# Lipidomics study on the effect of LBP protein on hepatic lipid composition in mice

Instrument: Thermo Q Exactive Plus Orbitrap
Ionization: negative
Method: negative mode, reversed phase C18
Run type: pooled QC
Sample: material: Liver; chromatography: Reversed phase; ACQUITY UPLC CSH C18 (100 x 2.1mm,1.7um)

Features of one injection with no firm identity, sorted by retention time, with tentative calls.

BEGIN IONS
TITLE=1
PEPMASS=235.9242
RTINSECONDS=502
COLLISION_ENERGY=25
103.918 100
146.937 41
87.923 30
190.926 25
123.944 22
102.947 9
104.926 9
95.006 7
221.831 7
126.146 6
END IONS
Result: Reads as inorganic or metal-containing ion.

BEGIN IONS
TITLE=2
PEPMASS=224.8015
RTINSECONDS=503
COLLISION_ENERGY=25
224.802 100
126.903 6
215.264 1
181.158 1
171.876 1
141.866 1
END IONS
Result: Reads as inorganic or metal-containing ion.

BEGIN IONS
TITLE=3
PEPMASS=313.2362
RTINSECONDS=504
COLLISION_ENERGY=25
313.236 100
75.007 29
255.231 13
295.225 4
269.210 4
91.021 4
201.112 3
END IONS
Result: Likely formula C18H34O4 ([M-H]-, ion C18H33O4-).

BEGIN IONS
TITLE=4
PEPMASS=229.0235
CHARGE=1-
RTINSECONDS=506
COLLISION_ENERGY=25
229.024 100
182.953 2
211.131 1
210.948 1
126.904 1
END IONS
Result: Reads as inorganic or metal-containing ion.

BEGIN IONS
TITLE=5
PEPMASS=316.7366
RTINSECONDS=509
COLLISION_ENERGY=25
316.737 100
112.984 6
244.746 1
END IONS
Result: Reads as inorganic or metal-containing ion. This scan alone may not settle the call.

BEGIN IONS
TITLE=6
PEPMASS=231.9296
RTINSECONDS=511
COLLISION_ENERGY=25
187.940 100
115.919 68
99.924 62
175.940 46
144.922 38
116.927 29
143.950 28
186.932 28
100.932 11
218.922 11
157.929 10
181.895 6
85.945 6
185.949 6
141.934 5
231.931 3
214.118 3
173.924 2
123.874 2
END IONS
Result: Reads as inorganic or metal-containing ion.

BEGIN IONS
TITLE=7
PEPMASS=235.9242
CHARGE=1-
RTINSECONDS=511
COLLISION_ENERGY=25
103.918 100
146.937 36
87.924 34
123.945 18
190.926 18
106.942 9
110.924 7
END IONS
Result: Reads as inorganic or metal-containing ion.

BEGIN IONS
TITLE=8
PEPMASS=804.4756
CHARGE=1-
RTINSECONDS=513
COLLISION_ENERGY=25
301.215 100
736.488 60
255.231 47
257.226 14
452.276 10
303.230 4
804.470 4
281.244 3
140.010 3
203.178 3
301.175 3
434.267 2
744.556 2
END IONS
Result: Probably PE 36:5, C41H72NO8P, as [M-H+HCOONa]-. Another ion of the same compound would help confirm this.
Annotated peaks: 804.470 C42H72NNaO10P- precursor; 736.488 C41H71NO8P- (loss of CHNaO2); 303.230 C20H31O2-; 301.215 C20H29O2-; 257.226 C19H29-; 255.231 C16H31O2-

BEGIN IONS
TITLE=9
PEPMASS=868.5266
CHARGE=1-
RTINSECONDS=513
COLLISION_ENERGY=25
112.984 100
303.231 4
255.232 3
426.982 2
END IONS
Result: Ion formula probably C44H80NNaO12P-. Another ion of the same compound would help confirm this.
Annotated peaks: 303.231 C20H31O2-; 112.984 C2H2NaO4-

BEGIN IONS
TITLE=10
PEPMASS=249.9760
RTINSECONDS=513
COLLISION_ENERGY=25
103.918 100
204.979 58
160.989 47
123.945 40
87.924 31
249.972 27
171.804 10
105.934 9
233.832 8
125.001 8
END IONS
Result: Reads as inorganic or metal-containing ion.

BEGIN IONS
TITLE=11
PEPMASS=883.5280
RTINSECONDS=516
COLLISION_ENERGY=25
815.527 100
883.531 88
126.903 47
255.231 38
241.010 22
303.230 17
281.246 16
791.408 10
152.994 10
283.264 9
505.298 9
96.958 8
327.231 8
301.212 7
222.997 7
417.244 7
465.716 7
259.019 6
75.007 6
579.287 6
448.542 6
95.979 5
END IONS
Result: The ion is C47H80O13P-. This scan alone may not settle the call.

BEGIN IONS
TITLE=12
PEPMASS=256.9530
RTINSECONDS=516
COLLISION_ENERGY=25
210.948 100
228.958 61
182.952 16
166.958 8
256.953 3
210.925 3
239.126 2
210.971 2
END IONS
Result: Reads as inorganic or metal-containing ion.

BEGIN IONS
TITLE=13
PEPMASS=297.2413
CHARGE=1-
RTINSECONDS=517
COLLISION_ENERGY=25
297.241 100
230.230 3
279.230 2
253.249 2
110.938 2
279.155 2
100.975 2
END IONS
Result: Ion formula probably C18H33O3-. This scan alone may not settle the call.

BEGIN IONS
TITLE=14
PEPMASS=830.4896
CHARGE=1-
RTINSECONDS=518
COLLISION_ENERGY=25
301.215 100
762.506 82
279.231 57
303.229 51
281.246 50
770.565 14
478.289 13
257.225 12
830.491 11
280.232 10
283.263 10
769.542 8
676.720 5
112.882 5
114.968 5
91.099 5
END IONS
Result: Probably PE 38:6, C43H74NO8P, as [M-H+HCOONa]-. Another ion of the same compound would help confirm this.
Annotated peaks: 830.491 C44H74NNaO10P- precursor; 478.289 C21H46NNaO7P-; 301.215 C20H29O2-; 283.263 C18H35O2-; 281.246 C18H33O2-; 279.231 C18H31O2-; 257.225 C19H29-

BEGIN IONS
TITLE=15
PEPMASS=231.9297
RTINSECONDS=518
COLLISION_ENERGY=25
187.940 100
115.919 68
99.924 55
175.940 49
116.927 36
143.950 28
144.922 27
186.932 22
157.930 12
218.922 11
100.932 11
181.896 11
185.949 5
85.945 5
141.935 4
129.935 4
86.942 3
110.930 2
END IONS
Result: Reads as inorganic or metal-containing ion.
